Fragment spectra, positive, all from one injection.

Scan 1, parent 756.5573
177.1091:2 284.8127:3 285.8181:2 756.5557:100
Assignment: Best ion formula, uncertain: C40H79NNaO10+. This scan alone may not settle the call. Observed at 9.1 min.

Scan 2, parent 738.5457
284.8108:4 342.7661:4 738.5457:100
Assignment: Ion formula C40H77NNaO9+; adduct and structure open. This ion alone may not settle the call. Observed at 9.5 min.

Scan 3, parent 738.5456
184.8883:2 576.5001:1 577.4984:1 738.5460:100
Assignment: Ion formula C40H77NNaO9+; adduct and structure open. This ion alone may not settle the call. Observed at 9.5 min.

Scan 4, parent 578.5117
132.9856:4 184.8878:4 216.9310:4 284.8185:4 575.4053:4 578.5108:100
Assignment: Ion formula C34H69NNaO4+; adduct and structure open. This ion alone may not settle the call. Observed at 10.0 min.

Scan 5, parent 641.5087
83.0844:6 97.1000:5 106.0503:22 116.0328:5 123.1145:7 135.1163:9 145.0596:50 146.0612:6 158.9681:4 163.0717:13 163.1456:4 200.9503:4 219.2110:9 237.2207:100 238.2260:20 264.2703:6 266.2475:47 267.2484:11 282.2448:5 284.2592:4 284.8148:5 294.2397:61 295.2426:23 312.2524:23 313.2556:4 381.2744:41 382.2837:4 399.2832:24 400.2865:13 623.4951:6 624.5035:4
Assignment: C36H69N2O7+; most likely C36H68N2O7 as [M+H]+. No structure assigned. Likely class: Carboxylic acids and derivatives. (p = 0.99). Observed at 9.8 min.
Chance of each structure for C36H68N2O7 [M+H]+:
CC(C)CCCCCCCCCCCC(=O)OC(CCCCCCCCCCC(C)C)CC(=O)NCC(=O)NC(CO)C(=O)O, p=0.09
Topostin D (D640), CCCCCCCCCCCCCC(CC(=O)NCC(=O)NC(CO)C(=O)O)OC(=O)CCCCCCCCCCCC(C)C, p=0.09
NAGlySer 15:0/16:0, CCCCCCCCCCCCCCC(=O)OC(CCCCCCCC)CCCCCCC(=O)NCC(=O)NC(CO)C(=O)O, p=0.05
something else, p=0.77
Peak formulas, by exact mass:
m/z 83.0844 C6H11+
m/z 97.1000 C7H13+
m/z 106.0503 C3H8NO3+
m/z 135.1163 C10H15+
m/z 145.0596 C5H9N2O3+
m/z 163.0717 C5H11N2O4+
m/z 219.2110 C16H27+
m/z 237.2207 C16H29O+
m/z 264.2703 C18H34N+
m/z 266.2475 C17H32NO+
m/z 282.2448 C17H32NO2+
m/z 312.2524 C18H34NO3+
m/z 381.2744 C21H37N2O4+
m/z 399.2832 C21H39N2O5+
m/z 623.4951 C36H67N2O6+

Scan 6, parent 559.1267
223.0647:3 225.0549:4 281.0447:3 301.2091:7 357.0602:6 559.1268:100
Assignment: Likely siloxane background ion. This scan alone may not settle the call. (p = 0.92). Observed at 8.2 min.

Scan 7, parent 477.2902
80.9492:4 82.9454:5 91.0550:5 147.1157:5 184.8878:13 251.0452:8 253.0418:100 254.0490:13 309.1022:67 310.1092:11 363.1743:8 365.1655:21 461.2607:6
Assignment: By mass alone: 91.0550 C7H7+. Tentative formulas, best first: C33H37N2O+, score 0.24. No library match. Observed at 9.5 min.

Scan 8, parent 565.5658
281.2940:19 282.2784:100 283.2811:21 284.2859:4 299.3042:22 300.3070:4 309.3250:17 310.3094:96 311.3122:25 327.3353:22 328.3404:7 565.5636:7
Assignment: [M+H]+ of C36H72N2O2; probably N-[2-(hexadecanoylamino)ethyl]octadecanamide, CCCCCCCCCCCCCCCCCC(=O)NCCNC(=O)CCCCCCCCCCCCCCC or a near isomer. Likely class: Fatty Acyls. (p = 0.73). Observed at 9.5 min.
Chance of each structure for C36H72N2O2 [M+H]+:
N-[2-(hexadecanoylamino)ethyl]octadecanamide, CCCCCCCCCCCCCCCCCC(=O)NCCNC(=O)CCCCCCCCCCCCCCC, p=0.73
something else, p=0.27
Peak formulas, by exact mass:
m/z 281.2940 C18H37N2+
m/z 282.2784 C18H36NO+
m/z 299.3042 C18H39N2O+
m/z 309.3250 C20H41N2+
m/z 310.3094 C20H40NO+
m/z 327.3353 C20H43N2O+
m/z 565.5636 C36H73N2O2+ (precursor)

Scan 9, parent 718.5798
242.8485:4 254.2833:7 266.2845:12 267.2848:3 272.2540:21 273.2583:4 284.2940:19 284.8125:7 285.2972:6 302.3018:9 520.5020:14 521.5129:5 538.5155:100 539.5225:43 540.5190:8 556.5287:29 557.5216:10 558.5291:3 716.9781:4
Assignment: A weak lead: HexCer 34:0;O3, C40H79NO9, [M+H]+. (p = 0.55). Observed at 9.7 min.
Peak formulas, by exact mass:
m/z 254.2833 C17H36N+
m/z 266.2845 C18H36N+
m/z 284.2940 C18H38NO+
m/z 538.5155 C34H68NO3+
m/z 539.5225 C38H67O+
m/z 556.5287 C34H70NO4+

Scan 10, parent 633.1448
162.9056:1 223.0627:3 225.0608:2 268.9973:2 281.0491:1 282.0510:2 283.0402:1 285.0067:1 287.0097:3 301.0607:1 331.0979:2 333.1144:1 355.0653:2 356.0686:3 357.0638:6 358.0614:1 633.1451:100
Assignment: Tentatively RUTIN, CC1OC(OCC2OC(Oc3c(-c4ccc(O)c(O)c4)oc4cc(O)cc(O)c4c3=O)C(O)C(O)C2O)C(O)C(O)C1O or a related isomer (C27H30O16, [M+Na]+). (p = 0.56). Observed at 8.8 min.
Peak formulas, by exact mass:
m/z 225.0608 C7H13O8+
m/z 268.9973 C3H9O14+
m/z 633.1451 C27H30NaO16+ (precursor)

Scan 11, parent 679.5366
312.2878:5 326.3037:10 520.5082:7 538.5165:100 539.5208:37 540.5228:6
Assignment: A weak lead: PE-Cer 34:0;O3, C36H75N2O7P, [M+H]+. (p = 0.63). Observed at 9.3 min.
Peak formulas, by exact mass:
m/z 312.2878 C19H38NO2+
m/z 326.3037 C20H40NO2+
m/z 520.5082 C34H66NO2+
m/z 538.5165 C34H68NO3+

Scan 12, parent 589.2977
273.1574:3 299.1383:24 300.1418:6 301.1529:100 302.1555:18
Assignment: Tentatively CCC1=C(C)C(=O)NC1=Cc1[nH]c(Cc2[nH]c(CC3=NC(=O)C(C)=C3CC)c(CCC(=O)O)c2C)c(C)c1CCC(=O)O or a related isomer (C33H40N4O6, [M+H]+). Likely class: Tetrapyrroles and derivatives. (p = 0.51). Observed at 8.8 min.
Chance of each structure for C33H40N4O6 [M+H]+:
CCC1=C(C)C(=Cc2[nH]c(Cc3[nH]c(C=C4NC(=O)C(CC)=C4C)c(C)c3CCC(=O)O)c(CCC(=O)O)c2C)NC1=O, p=0.25
CCC1=C(C)C(=Cc2[nH]c(Cc3[nH]c(C=C4NC(=O)C(C)=C4CC)c(C)c3CCC(=O)O)c(CCC(=O)O)c2C)NC1=O, p=0.20
CCC1=C(C)C(=O)N=C1Cc1[nH]c(Cc2[nH]c(CC3=NC(=O)C(C)=C3CC)c(C)c2CCC(=O)O)c(CCC(=O)O)c1C, p=0.06
CCC1=C(C)C(=O)NC1=Cc1[nH]c(Cc2[nH]c(CC3=NC(=O)C(C)=C3CC)c(CCC(=O)O)c2C)c(C)c1CCC(=O)O, p=0.04
something else, p=0.45
Peak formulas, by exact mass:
m/z 299.1383 C17H19N2O3+

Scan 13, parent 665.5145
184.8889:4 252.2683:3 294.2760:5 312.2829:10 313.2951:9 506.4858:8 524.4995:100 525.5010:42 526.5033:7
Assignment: A weak lead: PE-Cer 33:1;O3, C35H71N2O7P, [M+H]+. What was isolated is the M+2 isotope of that ion. (p = 0.60). Observed at 8.8 min.

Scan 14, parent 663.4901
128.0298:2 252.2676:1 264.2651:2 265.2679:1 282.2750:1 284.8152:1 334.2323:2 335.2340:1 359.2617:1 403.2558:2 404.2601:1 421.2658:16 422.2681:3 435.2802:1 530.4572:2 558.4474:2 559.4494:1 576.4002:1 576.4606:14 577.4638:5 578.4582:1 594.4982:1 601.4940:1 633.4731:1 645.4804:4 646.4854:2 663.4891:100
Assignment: Tentatively Topostin D (D640), CCCCCCCCCCCCCC(CC(=O)NCC(=O)NC(CO)C(=O)O)OC(=O)CCCCCCCCCCCC(C)C or a related isomer (C36H68N2O7, [M+Na]+). Likely class: Carboxylic acids and derivatives. (p = 0.52). Observed at 9.8 min.
Chance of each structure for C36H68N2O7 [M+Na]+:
CC(C)CCCCCCCCCCCC(=O)OC(CCCCCCCCCCC(C)C)CC(=O)NCC(=O)NC(CO)C(=O)O, p=0.30
Topostin D (D640), CCCCCCCCCCCCCC(CC(=O)NCC(=O)NC(CO)C(=O)O)OC(=O)CCCCCCCCCCCC(C)C, p=0.11
NAGlySer 15:0/16:0, CCCCCCCCCCCCCCC(=O)OC(CCCCCCCC)CCCCCCC(=O)NCC(=O)NC(CO)C(=O)O, p=0.04
CC(C)CCCCCCCCCCCC(CC(=O)NCC(=O)NC(CO)C(=O)O)OC(=O)CCCCCCCCCCC(C)C (in silico), p=0.03
something else, p=0.52
Peak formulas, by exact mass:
m/z 252.2676 C17H34N+
m/z 264.2651 C16H35NNa+
m/z 403.2558 C21H36N2NaO4+
m/z 421.2658 C21H38N2NaO5+
m/z 435.2802 C22H40N2NaO5+
m/z 559.4494 C34H59N2O4+
m/z 601.4940 C35H66N2NaO4+
m/z 645.4804 C36H66N2NaO6+
m/z 663.4891 C36H68N2NaO7+ (precursor)

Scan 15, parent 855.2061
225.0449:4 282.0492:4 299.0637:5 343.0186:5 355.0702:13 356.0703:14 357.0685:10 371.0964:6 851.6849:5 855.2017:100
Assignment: Likely siloxane background ion. (p = 0.95). Observed at 10.2 min.

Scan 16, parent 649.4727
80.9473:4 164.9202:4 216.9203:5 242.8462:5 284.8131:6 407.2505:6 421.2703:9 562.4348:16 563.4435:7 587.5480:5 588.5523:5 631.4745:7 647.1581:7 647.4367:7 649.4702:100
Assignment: Ion formula C35H66N2NaO7+; adduct and structure open. This scan alone may not settle the call. Observed at 9.6 min.

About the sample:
Organism or sample type: Homo sapiens
MS platform: maXis
Preparation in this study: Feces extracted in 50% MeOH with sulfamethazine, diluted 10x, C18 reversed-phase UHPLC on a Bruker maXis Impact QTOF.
Material: feces
Method: C18 RP-UHPLC, Bruker maXis Impact
Clinical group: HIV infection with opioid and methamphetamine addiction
Extract: 50% methanol
Treatment: no buffer
Dataset: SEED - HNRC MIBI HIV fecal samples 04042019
